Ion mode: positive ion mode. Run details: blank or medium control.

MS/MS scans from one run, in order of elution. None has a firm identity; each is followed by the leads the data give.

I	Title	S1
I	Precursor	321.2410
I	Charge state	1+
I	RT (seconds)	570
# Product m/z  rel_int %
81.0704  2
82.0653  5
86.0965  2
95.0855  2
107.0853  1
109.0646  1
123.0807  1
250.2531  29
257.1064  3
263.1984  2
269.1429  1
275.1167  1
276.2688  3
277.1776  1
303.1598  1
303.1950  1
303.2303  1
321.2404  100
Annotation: Tentative composition C20H33O3+. This scan alone may not settle the call.

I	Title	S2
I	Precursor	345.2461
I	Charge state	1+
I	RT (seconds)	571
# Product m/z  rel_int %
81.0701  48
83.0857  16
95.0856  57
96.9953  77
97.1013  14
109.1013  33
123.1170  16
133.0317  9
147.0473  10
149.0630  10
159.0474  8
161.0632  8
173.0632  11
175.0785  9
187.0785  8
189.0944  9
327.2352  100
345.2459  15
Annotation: Losses from the precursor: H2O to 327.2352. Tentative formulas, best first: C19H37O3S+, score 0.55. If C19H37O3S+: fragment formulas: 327.2352 C19H35O2S+, 189.0944 C9H17O2S+, 187.0785 C9H15O2S+, 175.0785 C8H15O2S+, 173.0632 C8H13O2S+, 161.0632 C7H13O2S+, 159.0474 C7H11O2S+, 149.0630 C6H13O2S+, 147.0473 C6H11O2S+, 133.0317 C5H9O2S+, 123.1170 C9H15+, 109.1013 C8H13+, 97.1013 C7H13+, 96.9953 CH5O3S+, 95.0856 C7H11+, 83.0857 C6H11+, 81.0701 C6H9+.

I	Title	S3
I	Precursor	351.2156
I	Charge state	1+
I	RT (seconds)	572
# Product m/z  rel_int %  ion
125.0214  4
193.0836  5
195.0636  4  C10H11O4+
207.0999  6  C12H15O3+
209.0789  4  C11H13O4+
221.1151  5
235.1314  5  C14H19O3+
237.1099  4
249.1468  5  C15H21O3+
263.1259  5  C15H19O4+ (loss of C5H12O)
263.1617  11
277.1454  6  C16H21O4+ (loss of C4H10O)
277.1752  6
291.1563  4
291.1931  4  C18H27O3+ (loss of C2H4O2)
306.1378  4
333.2040  17  C20H29O4+ (loss of H2O)
351.2152  100  C20H31O5+ precursor
Annotation: Tentative composition C20H31O5+. (p = 0.53)

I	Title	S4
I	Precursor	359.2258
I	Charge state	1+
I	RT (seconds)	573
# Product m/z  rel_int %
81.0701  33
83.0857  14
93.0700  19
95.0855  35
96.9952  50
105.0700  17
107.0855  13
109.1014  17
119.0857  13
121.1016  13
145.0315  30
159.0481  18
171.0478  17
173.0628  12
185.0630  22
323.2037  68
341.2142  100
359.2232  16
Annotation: Likely metal adduct ion. (p = 0.53)

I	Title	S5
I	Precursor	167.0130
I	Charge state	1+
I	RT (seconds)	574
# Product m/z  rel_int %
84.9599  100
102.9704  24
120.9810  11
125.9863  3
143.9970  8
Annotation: Likely inorganic or metal-containing ion. (p = 0.80)

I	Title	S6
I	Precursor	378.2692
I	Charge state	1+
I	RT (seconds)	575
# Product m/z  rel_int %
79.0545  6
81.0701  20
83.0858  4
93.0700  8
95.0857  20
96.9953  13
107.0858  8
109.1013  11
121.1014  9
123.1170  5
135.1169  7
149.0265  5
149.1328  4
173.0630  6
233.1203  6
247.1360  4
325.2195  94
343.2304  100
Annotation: Losses from the precursor: H2O + NH3 to 343.2304. Fragments with one fitting formula: 135.1169 C10H15+, 121.1014 C9H13+, 109.1013 C8H13+, 107.0858 C8H11+, 95.0857 C7H11+, 93.0700 C7H9+, 81.0701 C6H9+, 79.0545 C6H7+. Tentative formulas, best first: C19H40NO4S+, score 0.12.

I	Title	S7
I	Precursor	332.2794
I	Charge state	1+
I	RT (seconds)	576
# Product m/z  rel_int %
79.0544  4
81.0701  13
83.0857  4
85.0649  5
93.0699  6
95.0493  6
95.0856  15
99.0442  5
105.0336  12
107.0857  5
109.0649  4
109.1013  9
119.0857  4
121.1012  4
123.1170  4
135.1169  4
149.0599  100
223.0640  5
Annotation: Tentative composition C18H38NO4+.

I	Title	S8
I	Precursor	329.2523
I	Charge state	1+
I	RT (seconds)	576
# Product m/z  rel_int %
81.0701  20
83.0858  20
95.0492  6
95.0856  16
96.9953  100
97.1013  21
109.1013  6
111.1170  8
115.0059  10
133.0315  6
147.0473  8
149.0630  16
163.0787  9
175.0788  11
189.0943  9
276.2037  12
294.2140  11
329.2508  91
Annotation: Losses from the precursor: H2O + NH3 to 294.2140. Fragments with one fitting formula: 111.1170 C8H15+, 109.1013 C8H13+, 97.1013 C7H13+, 95.0856 C7H11+, 83.0858 C6H11+, 81.0701 C6H9+.

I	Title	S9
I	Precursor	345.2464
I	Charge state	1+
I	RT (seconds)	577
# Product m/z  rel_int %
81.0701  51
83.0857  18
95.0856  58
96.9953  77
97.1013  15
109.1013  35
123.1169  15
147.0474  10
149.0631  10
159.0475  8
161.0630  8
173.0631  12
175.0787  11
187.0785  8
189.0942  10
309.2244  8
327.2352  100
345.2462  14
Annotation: Losses from the precursor: H2O to 327.2352. Tentative formulas, best first: C19H37O3S+, score 0.60. If C19H37O3S+: assigned ions: 327.2352 C19H35O2S+, 309.2244 C19H33OS+, 189.0942 C9H17O2S+, 187.0785 C9H15O2S+, 175.0787 C8H15O2S+, 173.0631 C8H13O2S+, 161.0630 C7H13O2S+, 159.0475 C7H11O2S+, 149.0631 C6H13O2S+, 147.0474 C6H11O2S+, 123.1169 C9H15+, 109.1013 C8H13+, 97.1013 C7H13+, 96.9953 CH5O3S+, 95.0856 C7H11+, 83.0857 C6H11+, 81.0701 C6H9+.

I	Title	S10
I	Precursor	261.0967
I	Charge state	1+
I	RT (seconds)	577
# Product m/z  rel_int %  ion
81.0702  10  C6H9+
88.0760  12
93.0700  3
95.0860  4
96.9956  8
105.0703  3
106.0866  21
107.0901  3
119.0857  4
121.1012  3
123.0804  3
155.0946  7
200.1729  8
216.1042  17
219.0508  100  C8H11O7+ (loss of C3H6)
237.0613  42
237.9089  3
252.1237  4
Annotation: Tentative composition C11H17O7+. This spectrum alone may not be enough to confirm it. (p = 0.55)

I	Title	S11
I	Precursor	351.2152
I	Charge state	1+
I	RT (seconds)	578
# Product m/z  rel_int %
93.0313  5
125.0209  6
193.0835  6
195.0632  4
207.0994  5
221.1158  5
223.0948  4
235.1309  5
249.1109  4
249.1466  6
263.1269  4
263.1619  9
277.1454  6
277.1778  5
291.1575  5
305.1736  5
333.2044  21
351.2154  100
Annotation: Losses from the precursor: H2O to 333.2044, C2H6O to 305.1736. Tentative formulas, best first: C18H32NaO5+, score 0.34.

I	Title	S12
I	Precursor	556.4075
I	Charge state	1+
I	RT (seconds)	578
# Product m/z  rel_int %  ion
85.1014  5  C6H13+
97.0648  9  C6H9O+
115.0755  46  C6H11O2+
117.0911  32  C6H13O2+
173.1173  3
175.1331  13  C9H19O3+
233.1753  5  C12H25O4+
242.2845  100  C16H36N+
243.2883  2
447.3483  4
511.3918  3
Annotation: Composition C27H58NO10+; not identified further. This scan alone may not settle the call. (p = 0.97)

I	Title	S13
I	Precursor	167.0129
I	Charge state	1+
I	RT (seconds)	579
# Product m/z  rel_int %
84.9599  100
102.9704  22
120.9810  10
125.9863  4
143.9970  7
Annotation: Likely inorganic or metal-containing ion. (p = 0.80)

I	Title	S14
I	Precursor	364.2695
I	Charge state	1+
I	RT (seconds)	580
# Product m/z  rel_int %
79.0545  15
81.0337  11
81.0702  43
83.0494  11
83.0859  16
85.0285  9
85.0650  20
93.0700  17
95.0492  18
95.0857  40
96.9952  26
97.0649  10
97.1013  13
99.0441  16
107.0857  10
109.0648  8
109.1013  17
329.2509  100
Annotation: Fragments with one fitting formula: 109.1013 C8H13+, 107.0857 C8H11+, 97.1013 C7H13+, 95.0857 C7H11+, 93.0700 C7H9+, 85.0285 C4H5O2+, 83.0859 C6H11+, 81.0702 C6H9+, 79.0545 C6H7+.

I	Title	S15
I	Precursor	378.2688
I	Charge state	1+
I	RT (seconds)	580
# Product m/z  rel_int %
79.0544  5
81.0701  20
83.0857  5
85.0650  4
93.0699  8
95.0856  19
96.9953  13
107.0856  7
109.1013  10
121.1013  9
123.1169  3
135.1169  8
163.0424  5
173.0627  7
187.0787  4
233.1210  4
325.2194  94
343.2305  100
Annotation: Losses from the precursor: H2O + NH3 to 343.2305. Fragments with one fitting formula: 135.1169 C10H15+, 121.1013 C9H13+, 109.1013 C8H13+, 107.0856 C8H11+, 95.0856 C7H11+, 93.0699 C7H9+, 81.0701 C6H9+, 79.0544 C6H7+. Tentative formulas, best first: C19H40NO4S+, score 0.16.

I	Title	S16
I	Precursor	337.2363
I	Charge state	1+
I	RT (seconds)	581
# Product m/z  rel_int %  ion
81.0700  3  C6H9+
95.0856  4  C7H11+
125.0214  4  C4H6NaO3+
137.0575  3  C6H10NaO2+
165.0889  3  C8H14NaO2+
179.1042  3  C9H16NaO2+
193.1204  2  C10H18NaO2+
207.1356  3  C11H20NaO2+
221.1519  3  C12H22NaO2+
227.0224  3
229.0017  7
235.1679  3
249.1825  5  C14H26NaO2+ (loss of C4H8O2)
263.1620  3  C14H24NaO3+ (loss of C4H10O)
277.1772  3  C15H26NaO3+ (loss of C3H8O)
279.1933  3
319.2251  8  C18H32NaO3+ (loss of H2O)
337.2350  100  C18H34NaO4+ precursor
Annotation: Ion C18H34NaO4+, likely [M+Na]+ of C18H34O4; structure open. This ion alone may not settle the call. (p = 0.78)

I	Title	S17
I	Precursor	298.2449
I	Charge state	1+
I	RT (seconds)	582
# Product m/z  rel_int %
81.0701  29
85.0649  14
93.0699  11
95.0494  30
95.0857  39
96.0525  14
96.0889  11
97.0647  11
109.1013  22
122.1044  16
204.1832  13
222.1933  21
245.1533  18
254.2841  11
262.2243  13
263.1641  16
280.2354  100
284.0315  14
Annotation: Composition C18H33O3+; not identified further. The selected precursor is its M+1 isotope peak.

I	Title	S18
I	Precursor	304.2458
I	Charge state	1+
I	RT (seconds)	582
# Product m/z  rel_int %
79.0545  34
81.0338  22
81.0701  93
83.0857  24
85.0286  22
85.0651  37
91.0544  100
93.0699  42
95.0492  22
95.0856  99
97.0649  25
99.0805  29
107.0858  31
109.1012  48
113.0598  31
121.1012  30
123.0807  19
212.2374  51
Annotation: Fragments with one fitting formula: 95.0856 C7H11+, 91.0544 C7H7+, 85.0286 C4H5O2+, 83.0857 C6H11+, 81.0701 C6H9+, 79.0545 C6H7+. Commonly read as 91.0544 (benzyl or tropylium), though other structures fit. Tentative formulas, best first: C16H34NO4+, score 0.24.

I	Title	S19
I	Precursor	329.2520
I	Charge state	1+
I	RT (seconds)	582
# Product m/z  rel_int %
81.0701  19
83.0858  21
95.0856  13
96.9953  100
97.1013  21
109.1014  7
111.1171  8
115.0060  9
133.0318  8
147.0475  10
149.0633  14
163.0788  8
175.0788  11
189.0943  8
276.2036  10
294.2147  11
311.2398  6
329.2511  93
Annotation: Losses from the precursor: H2O + NH3 to 294.2147. Fragments with one fitting formula: 111.1171 C8H15+, 109.1014 C8H13+, 97.1013 C7H13+, 95.0856 C7H11+, 83.0858 C6H11+, 81.0701 C6H9+.

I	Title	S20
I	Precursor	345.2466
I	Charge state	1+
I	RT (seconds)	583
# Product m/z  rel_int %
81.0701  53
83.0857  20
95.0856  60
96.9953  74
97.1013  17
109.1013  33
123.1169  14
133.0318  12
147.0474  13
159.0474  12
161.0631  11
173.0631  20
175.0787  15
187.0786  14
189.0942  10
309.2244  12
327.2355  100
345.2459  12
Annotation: Losses from the precursor: H2O to 327.2355, 2 H2O to 309.2244. Fragments with one fitting formula: 123.1169 C9H15+, 109.1013 C8H13+, 97.1013 C7H13+, 95.0856 C7H11+, 83.0857 C6H11+, 81.0701 C6H9+. Tentative formulas, best first: C19H37O3S+, score 0.48.

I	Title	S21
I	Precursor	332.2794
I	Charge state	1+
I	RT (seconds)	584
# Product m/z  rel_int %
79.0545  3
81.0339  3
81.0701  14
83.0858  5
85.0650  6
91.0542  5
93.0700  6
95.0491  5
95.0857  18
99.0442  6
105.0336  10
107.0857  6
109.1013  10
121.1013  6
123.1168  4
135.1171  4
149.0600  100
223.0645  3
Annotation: Tentative composition C18H38NO4+.

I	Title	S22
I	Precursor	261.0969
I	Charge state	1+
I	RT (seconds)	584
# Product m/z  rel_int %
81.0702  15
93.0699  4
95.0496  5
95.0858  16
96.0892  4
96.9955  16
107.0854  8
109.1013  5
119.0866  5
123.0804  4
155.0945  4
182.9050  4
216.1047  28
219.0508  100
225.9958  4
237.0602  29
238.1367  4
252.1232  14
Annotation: Losses from the precursor: C3H6 to 219.0508. Fragments with one fitting formula: 109.1013 C8H13+, 95.0858 C7H11+, 81.0702 C6H9+. Tentative formulas, best first: C11H17O7+, score 0.16.

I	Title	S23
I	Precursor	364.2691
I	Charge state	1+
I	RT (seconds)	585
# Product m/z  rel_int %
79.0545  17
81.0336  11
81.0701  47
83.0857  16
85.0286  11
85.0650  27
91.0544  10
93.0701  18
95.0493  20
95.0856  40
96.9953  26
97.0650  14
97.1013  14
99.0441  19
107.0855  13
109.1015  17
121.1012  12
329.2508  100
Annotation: Fragments with one fitting formula: 121.1012 C9H13+, 109.1015 C8H13+, 97.1013 C7H13+, 95.0856 C7H11+, 93.0701 C7H9+, 91.0544 C7H7+, 85.0286 C4H5O2+, 83.0857 C6H11+, 81.0701 C6H9+, 79.0545 C6H7+.

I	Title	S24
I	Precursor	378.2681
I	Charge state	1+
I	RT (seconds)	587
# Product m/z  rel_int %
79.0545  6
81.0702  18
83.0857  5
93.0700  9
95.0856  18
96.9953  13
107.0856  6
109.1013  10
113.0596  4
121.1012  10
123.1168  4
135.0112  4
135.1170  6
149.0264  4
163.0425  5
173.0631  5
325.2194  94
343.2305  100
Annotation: Losses from the precursor: H2O + NH3 to 343.2305. Fragments with one fitting formula: 135.1170 C10H15+, 121.1012 C9H13+, 109.1013 C8H13+, 107.0856 C8H11+, 95.0856 C7H11+, 93.0700 C7H9+, 81.0702 C6H9+, 79.0545 C6H7+. Tentative formulas, best first: C19H40NO4S+, score 0.46.

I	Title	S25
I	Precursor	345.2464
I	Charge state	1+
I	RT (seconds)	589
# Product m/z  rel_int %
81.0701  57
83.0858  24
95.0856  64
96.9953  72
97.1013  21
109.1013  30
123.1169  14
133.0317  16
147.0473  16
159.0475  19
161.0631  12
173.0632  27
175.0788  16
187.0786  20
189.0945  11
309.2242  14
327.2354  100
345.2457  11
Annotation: Losses from the precursor: H2O to 327.2354, 2 H2O to 309.2242. Tentative formulas, best first: C19H37O3S+, score 0.59. If C19H37O3S+: main product ions: 327.2354 C19H35O2S+, 309.2242 C19H33OS+, 189.0945 C9H17O2S+, 187.0786 C9H15O2S+, 175.0788 C8H15O2S+, 173.0632 C8H13O2S+, 161.0631 C7H13O2S+, 159.0475 C7H11O2S+, 147.0473 C6H11O2S+, 133.0317 C5H9O2S+, 123.1169 C9H15+, 109.1013 C8H13+, 97.1013 C7H13+, 96.9953 CH5O3S+, 95.0856 C7H11+, 83.0858 C6H11+, 81.0701 C6H9+.
